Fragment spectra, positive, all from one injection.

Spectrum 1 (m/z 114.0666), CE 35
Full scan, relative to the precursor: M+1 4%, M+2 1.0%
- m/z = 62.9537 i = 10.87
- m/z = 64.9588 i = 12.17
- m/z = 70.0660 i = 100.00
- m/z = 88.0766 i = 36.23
Tentative composition C4H8N3O+. Eluted at 4.0 min.

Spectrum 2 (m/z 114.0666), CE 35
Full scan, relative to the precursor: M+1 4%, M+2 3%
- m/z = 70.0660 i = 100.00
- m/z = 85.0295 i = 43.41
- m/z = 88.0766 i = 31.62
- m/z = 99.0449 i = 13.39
Tentative composition C4H8N3O+. Eluted at 4.3 min.

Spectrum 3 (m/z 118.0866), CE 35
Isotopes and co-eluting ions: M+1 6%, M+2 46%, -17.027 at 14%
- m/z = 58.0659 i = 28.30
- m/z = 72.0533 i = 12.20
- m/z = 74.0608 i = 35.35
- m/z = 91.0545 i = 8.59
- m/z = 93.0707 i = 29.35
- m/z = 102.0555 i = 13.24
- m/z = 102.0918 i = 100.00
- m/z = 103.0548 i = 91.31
Composition C5H12NO2+; not identified further. Eluted at 4.5 min.

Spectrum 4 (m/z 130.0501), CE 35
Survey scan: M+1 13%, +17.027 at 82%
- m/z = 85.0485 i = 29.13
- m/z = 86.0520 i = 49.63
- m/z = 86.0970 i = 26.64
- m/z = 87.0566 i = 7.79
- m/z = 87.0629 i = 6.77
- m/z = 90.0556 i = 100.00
Tentative composition C5H8NO3+. Another ion of the same compound would help confirm this. Some main peaks are unassigned, so the spectrum may be mixed. Eluted at 8.3 min.

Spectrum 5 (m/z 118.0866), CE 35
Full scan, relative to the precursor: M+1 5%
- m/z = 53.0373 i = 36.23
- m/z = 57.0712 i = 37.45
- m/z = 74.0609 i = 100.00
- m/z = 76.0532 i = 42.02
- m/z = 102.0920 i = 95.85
Composition C5H12NO2+; not identified further. Eluted at 13.7 min.

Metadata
Species: Mus musculus
MS platform: Thermo Q Exactive Orbitrap
Run details: health: diabetic pregnancy (hyperglycemic); treatment: 13C-glucose infusion of dam for 3 hours; time: embryonic day 10; material: fetal heart; genotype: Akita diabetic dam; chromatography: HILIC; SeQuant ZIC-HILIC (150 x 2.1mm,5um)
Dataset: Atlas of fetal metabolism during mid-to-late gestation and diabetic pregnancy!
